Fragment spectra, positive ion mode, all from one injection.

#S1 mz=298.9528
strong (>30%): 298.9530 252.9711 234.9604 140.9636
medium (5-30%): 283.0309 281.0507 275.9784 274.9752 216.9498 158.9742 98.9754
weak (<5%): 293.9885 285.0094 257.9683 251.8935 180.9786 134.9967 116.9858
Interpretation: Likely inorganic or metal-containing ion.

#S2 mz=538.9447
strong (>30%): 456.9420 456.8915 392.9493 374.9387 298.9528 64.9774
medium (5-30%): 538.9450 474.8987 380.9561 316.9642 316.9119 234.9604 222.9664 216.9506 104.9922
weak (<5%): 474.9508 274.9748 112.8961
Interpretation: Likely inorganic or metal-containing ion.

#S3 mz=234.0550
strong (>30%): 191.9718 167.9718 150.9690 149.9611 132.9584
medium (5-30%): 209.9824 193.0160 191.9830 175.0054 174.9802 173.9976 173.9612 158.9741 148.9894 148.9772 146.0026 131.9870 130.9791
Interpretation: Reads as iron adduct ion (FeC8H18O4+).

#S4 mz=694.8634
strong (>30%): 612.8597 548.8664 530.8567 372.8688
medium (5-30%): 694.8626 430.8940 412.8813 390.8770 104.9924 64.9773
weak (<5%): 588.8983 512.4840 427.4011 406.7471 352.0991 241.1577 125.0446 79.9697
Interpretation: Likely inorganic or metal-containing ion.

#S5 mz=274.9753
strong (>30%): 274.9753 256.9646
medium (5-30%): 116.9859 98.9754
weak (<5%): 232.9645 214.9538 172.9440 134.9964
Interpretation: Likely inorganic or metal-containing ion.

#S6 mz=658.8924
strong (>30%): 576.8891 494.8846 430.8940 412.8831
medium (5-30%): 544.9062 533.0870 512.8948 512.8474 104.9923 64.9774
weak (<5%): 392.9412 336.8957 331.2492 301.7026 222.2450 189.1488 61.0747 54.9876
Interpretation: Likely inorganic or metal-containing ion.

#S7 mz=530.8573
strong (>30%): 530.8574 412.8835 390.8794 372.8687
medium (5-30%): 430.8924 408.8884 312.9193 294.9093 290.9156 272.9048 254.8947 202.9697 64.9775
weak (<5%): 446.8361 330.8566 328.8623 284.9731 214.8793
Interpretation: Likely inorganic or metal-containing ion.

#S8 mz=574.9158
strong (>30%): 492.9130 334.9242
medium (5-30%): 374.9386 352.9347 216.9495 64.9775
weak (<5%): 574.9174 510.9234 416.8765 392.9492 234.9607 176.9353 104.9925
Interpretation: Likely inorganic or metal-containing ion.

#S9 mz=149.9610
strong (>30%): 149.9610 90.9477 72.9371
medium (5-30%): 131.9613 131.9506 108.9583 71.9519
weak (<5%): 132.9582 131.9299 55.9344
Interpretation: Likely inorganic or metal-containing ion.

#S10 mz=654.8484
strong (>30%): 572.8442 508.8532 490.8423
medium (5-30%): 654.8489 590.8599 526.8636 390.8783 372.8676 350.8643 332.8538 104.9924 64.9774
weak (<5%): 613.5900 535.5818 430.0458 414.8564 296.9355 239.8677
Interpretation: Likely inorganic or metal-containing ion.

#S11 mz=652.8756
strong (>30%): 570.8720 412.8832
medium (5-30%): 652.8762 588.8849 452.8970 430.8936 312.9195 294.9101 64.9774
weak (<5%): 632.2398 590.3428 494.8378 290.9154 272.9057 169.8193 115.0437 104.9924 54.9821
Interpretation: Likely inorganic or metal-containing ion.

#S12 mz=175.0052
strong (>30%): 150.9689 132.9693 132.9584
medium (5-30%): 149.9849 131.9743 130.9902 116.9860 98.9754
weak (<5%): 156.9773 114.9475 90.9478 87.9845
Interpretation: Likely inorganic or metal-containing ion.

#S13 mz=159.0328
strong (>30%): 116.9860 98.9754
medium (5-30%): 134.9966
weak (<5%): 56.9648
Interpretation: Likely inorganic or metal-containing ion.

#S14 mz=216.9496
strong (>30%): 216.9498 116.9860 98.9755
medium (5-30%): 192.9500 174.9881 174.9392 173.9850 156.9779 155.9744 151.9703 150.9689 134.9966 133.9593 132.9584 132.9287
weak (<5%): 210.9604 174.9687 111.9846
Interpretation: Likely inorganic or metal-containing ion.

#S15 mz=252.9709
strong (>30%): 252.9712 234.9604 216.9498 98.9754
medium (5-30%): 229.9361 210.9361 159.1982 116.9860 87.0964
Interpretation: Likely inorganic or metal-containing ion.
